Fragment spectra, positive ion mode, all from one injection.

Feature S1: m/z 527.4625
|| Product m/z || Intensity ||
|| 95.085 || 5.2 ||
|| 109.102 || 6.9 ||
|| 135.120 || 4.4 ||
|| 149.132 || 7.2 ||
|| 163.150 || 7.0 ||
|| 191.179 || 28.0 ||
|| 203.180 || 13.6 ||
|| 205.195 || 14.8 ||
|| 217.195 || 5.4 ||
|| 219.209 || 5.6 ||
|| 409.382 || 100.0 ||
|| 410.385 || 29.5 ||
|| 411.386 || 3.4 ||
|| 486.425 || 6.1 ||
Ion formula probably C34H59N2O2+. This ion alone may not settle the call. Eluted at 19.2 min.
Annotated peaks: m/z 486.425 C32H56NO2+ loss of C2H3N | m/z 217.195 C16H25+ | m/z 205.195 C15H25+ | m/z 203.180 C15H23+ | m/z 191.179 C14H23+ | m/z 149.132 C11H17+ | m/z 109.102 C8H13+ | m/z 95.085 C7H11+

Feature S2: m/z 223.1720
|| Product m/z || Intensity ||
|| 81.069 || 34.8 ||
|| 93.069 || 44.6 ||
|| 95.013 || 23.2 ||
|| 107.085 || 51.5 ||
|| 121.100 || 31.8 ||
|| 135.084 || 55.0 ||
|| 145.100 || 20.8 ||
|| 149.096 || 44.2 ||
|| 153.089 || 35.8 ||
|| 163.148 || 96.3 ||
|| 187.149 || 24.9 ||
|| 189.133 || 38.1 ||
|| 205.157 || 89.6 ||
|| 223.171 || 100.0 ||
Ion C14H23O2+, likely [M+H]+ of C14H22O2; structure open. This scan alone may not settle the call. Eluted at 19.0 min.
Annotated peaks: m/z 223.171 precursor | m/z 205.157 C14H21O+ loss of H2O | m/z 187.149 C14H19+ loss of 2 H2O | m/z 163.148 C12H19+ loss of C2H4O2 | m/z 149.096 C10H13O+ loss of C4H10O | m/z 145.100 C11H13+ loss of C3H10O2 | m/z 121.100 C9H13+ | m/z 107.085 C8H11+ | m/z 95.013 C5H3O2+ | m/z 93.069 C7H9+ | m/z 81.069 C6H9+

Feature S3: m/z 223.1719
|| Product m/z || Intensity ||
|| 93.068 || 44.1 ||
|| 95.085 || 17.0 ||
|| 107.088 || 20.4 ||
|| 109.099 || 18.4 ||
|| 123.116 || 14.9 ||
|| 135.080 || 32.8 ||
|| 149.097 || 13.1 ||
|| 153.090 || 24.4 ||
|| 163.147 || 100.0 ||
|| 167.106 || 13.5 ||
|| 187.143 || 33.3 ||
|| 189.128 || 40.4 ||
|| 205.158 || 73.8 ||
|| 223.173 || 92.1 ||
No formula scored well. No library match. Eluted at 18.1 min.

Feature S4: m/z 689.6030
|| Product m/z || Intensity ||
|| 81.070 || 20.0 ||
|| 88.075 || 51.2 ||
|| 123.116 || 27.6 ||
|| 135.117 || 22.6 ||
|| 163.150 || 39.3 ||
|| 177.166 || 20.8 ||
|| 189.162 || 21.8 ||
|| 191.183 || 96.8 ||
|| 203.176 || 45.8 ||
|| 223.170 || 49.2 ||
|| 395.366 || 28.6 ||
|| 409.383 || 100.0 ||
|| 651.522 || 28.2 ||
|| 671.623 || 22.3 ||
Small ions: 135.117 C10H15+, 88.075 C4H10NO+, 81.070 C6H9+. No formula scored well. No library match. Eluted at 19.0 min.

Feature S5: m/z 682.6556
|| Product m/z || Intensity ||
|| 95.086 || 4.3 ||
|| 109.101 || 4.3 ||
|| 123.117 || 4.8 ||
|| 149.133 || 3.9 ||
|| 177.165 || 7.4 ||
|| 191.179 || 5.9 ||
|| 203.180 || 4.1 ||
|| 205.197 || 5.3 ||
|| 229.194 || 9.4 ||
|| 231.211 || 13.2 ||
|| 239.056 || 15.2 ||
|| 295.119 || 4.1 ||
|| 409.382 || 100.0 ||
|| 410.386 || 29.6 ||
Ion C46H84NO2+, likely [M+NH4]+ of C46H80O2; structure open. Eluted at 18.7 min.
Annotated peaks: m/z 409.382 C30H49+ | m/z 231.211 C17H27+ | m/z 229.194 C17H25+ | m/z 205.197 C15H25+ | m/z 203.180 C15H23+ | m/z 191.179 C14H23+ | m/z 177.165 C13H21+ | m/z 123.117 C9H15+ | m/z 109.101 C8H13+ | m/z 95.086 C7H11+

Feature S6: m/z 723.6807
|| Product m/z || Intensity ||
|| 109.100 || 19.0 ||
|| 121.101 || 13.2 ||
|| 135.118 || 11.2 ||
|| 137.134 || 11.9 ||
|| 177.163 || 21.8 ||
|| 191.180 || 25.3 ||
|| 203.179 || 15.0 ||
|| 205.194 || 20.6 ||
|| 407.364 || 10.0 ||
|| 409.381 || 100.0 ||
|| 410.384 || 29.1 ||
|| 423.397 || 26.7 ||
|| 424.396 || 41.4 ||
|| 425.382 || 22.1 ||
Small ions: 135.118 C10H15+. No formula scored well. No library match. Eluted at 19.0 min.

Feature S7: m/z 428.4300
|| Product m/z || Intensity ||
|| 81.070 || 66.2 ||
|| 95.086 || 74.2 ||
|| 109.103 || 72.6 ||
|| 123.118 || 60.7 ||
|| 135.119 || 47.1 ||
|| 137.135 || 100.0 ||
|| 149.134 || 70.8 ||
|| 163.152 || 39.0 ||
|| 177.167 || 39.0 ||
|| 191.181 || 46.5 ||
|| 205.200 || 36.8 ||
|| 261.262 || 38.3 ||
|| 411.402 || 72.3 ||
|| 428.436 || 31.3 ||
Precursor loses NH3 to 411.402. Small ions: 123.118 C9H15+, 109.103 C8H13+, 81.070 C6H9+. No formula scored well. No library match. Eluted at 20.0 min.

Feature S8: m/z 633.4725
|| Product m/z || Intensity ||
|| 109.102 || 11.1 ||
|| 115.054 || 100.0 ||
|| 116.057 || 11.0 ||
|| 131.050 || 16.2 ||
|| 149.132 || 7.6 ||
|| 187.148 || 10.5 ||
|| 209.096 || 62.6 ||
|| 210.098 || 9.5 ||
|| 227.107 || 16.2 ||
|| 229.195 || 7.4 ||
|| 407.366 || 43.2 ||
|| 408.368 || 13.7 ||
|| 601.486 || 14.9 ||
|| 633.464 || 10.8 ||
Small ions: 109.102 C8H13+. No formula scored well. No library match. Eluted at 18.0 min.

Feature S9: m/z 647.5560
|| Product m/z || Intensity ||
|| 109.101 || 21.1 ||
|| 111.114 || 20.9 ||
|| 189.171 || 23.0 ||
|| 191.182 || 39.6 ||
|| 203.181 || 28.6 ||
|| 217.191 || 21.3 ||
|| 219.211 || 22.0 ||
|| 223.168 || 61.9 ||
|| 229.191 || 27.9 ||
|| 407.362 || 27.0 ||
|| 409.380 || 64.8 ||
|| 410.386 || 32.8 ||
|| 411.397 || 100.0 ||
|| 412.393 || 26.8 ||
No formula scored well. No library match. Eluted at 19.5 min.

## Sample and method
Organism or sample type: Euphorbia abdelkuri
Instrument: Maxis II q-TOF
Study design: Untargeted LC-MS/MS profiling of various Euphorbia species and plant parts (stems, trunks, pools) with QC and solvent blank runs. The design compares species, with no intervention.
Preparation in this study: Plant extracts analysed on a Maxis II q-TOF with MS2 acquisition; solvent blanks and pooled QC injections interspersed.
Project: Various plant parts
